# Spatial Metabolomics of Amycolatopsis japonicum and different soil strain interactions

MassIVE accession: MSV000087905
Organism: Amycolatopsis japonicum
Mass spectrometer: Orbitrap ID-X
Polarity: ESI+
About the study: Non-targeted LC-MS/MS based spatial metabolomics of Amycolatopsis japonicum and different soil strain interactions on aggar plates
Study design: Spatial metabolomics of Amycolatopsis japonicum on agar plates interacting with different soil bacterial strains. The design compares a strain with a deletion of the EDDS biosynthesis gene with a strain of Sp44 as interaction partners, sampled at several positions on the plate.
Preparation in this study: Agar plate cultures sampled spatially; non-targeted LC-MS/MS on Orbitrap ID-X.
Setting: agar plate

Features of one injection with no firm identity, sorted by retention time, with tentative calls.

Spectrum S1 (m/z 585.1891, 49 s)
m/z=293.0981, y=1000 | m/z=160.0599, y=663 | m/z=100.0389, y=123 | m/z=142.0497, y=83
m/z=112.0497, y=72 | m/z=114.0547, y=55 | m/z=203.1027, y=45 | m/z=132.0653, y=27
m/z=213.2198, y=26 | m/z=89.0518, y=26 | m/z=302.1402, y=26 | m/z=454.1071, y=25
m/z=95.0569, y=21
Likely formula C10H16N2O8 ([2M+H]+, ion C20H33N4O16+). Class: Carboxylic acids and derivatives. Another ion of the same compound would help confirm this. Estimated probability 0.81.

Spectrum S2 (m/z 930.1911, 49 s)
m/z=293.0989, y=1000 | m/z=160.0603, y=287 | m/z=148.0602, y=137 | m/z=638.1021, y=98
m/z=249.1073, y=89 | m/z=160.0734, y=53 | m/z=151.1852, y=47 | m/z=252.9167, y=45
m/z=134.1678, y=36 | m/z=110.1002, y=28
By mass alone: 160.0603 C6H10NO4+, 148.0602 C5H10NO4+.

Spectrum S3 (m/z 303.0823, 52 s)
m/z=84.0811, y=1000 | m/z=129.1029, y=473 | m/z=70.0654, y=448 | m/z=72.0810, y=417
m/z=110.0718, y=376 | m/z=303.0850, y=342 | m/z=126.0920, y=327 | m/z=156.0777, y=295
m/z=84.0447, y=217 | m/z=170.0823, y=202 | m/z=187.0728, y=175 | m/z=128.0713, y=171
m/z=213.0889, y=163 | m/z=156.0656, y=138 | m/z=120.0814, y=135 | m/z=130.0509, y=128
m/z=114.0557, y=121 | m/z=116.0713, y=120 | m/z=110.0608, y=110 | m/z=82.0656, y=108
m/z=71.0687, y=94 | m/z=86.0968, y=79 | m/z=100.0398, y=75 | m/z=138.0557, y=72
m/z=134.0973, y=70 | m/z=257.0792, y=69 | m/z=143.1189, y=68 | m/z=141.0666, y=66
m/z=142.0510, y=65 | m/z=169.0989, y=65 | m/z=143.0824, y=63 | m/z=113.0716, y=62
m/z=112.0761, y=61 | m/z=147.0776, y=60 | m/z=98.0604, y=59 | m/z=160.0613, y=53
By mass alone: 156.0656 C7H10NO3+, 98.0604 C5H8NO+, 86.0968 C5H12N+, 84.0811 C5H10N+, 84.0447 C4H6NO+, 82.0656 C5H8N+, 72.0810 C4H10N+, 70.0654 C4H8N+. Possible markers: 84.0811 (lysine or pipecolate immonium), 84.0447 (glutamate or glutamine fragment), 70.0654 (proline immonium).

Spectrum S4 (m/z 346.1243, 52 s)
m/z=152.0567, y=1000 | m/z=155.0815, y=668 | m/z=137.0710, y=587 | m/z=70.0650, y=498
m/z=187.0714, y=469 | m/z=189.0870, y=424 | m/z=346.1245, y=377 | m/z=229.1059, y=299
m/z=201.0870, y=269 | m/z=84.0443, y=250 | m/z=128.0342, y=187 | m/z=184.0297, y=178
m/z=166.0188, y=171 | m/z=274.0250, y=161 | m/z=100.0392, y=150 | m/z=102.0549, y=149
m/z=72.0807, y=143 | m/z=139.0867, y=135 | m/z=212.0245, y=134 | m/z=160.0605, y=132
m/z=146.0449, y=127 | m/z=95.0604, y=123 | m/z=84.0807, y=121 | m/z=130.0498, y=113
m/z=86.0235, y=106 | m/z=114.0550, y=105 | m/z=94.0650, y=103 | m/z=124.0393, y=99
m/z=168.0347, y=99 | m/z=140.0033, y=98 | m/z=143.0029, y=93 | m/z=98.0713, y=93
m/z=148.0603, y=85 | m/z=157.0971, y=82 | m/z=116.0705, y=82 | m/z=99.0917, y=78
Likely formula C13H19N3O8 ([M+H]+, ion C13H20N3O8+). A better scan would help confirm this. Estimated probability 0.77.

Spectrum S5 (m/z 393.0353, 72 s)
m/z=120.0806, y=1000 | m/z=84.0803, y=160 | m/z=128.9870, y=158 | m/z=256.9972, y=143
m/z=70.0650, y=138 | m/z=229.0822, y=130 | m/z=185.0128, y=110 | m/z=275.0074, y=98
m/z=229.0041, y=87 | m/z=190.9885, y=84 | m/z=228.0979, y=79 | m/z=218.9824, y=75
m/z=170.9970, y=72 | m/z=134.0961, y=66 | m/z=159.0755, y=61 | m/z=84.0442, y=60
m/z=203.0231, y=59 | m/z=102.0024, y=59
Likely metal adduct ion. Estimated probability 0.58.

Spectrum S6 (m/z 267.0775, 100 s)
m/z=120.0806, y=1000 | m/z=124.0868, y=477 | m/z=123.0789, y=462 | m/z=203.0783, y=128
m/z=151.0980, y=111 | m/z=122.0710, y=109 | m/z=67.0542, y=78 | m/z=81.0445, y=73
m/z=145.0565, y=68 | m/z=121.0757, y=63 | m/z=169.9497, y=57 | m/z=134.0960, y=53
[M+Na]+ of C10H16N2O3S; a weak lead is Cyclo(L-Pro-OMet), C[S+]([O-])CCC1NC(=O)C2CCCN2C1=O or something close to it. Class: Carboxylic acids and derivatives. Another ion of the same compound would help confirm this. Estimated probability 0.51.

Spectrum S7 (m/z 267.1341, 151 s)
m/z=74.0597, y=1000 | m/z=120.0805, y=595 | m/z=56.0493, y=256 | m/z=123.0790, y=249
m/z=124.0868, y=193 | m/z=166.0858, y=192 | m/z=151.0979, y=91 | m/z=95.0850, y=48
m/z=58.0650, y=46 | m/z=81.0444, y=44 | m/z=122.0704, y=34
Likely H-Thr-Phe-OH, CC(O)C(N)C(=O)NC(Cc1ccccc1)C(=O)O or a close isomer (C13H18N2O4, [M+H]+). Class: Carboxylic acids and derivatives. Estimated probability 0.75.
Possible structures for C13H18N2O4 [M+H]+ (probability): H-Thr-Phe-OH, CC(O)C(N)C(=O)NC(Cc1ccccc1)C(=O)O, p=75% | none of these, p=25%

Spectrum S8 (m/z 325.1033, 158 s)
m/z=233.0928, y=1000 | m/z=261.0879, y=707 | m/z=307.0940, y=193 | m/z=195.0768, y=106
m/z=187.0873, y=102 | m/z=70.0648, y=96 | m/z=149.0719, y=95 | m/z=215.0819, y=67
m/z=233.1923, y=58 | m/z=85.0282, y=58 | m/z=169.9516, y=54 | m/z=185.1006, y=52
Mass differences fit CH2O2 + H2O to 261.0879. Tentative composition C14H17N2O7+. Another ion of the same compound would help confirm this.

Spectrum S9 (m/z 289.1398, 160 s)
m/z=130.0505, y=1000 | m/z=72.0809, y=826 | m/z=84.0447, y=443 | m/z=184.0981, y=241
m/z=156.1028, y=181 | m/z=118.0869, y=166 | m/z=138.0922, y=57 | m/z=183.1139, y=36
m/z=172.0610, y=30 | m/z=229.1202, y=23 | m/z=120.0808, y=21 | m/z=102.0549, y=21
Tentative composition C12H21N2O6+. Class: Carboxylic acids and derivatives. A better scan would help confirm this. Estimated probability 0.77.
Possible structures for C12H20N2O6 [M+H]+ (probability): CCCC(NC(=O)CCC(NC(C)=O)C(=O)O)C(=O)O, p=7% | CC(=O)NC(CCC(=O)NC(C(=O)O)C(C)C)C(=O)O (in silico), p=3% | 2-[[(2R)-2-acetamidopentanoyl]amino]pentanedioic acid, CCCC(NC(C)=O)C(=O)NC(CCC(=O)O)C(=O)O, p=3% | none of these, p=87%

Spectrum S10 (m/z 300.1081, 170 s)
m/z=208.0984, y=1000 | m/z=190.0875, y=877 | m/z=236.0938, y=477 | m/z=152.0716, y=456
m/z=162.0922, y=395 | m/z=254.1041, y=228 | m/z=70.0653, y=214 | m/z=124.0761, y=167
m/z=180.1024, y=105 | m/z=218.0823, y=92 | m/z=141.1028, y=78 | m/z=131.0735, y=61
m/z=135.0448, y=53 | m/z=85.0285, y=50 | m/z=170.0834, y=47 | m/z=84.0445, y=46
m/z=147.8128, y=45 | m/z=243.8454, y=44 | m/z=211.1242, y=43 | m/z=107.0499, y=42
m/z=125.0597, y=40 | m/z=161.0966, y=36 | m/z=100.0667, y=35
Mass differences fit C6H8O6 to 124.0761. Tentative composition C13H18NO7+. Another ion of the same compound would help confirm this.

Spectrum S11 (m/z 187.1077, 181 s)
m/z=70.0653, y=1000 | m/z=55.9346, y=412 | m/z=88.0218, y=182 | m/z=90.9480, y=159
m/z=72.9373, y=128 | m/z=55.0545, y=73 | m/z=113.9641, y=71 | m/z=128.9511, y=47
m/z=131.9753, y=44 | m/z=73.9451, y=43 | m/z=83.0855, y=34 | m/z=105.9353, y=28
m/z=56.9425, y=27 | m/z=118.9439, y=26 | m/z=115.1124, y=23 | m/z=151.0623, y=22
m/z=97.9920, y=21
Tentative composition C8H15N2O3+. May be an in-source fragment. Estimated probability 0.87.

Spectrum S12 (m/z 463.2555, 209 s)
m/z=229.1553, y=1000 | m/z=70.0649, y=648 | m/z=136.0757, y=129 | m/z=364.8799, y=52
Tentative composition C23H35N4O6+.

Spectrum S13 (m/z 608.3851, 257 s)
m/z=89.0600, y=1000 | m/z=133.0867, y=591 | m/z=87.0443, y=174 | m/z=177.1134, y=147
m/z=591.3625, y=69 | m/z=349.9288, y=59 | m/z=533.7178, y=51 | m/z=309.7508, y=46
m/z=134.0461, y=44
Likely HO-PEG13-OH, OCCOCCOCCOCCOCCOCCOCCOCCOCCOCCOCCOCCOCCO (C26H54O14, [M+NH4]+). Class: Organooxygen compounds. A better scan would help confirm this. Estimated probability 0.79.
Possible structures for C26H54O14 [M+NH4]+ (probability): HO-PEG13-OH, OCCOCCOCCOCCOCCOCCOCCOCCOCCOCCOCCOCCOCCO, p=79% | none of these, p=21%

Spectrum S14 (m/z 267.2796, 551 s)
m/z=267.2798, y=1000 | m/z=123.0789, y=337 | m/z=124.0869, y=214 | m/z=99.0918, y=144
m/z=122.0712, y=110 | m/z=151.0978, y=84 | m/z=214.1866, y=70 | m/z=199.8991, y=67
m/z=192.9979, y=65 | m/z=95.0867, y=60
By mass alone: 99.0918 C5H11N2+.

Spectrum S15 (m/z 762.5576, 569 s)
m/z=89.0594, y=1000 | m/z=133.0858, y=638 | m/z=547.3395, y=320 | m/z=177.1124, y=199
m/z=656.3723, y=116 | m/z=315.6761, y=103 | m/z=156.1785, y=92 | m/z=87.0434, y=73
Tentative composition C37H80NO14+. Estimated probability 0.62.
Possible structures for C37H76O14 [M+NH4]+ (probability): CCCCCCCCCCCOCCOCCOCCOCCOCCOCCOCCOCCOCCOCCOCCOCCOCCO, p=49% | none of these, p=51%
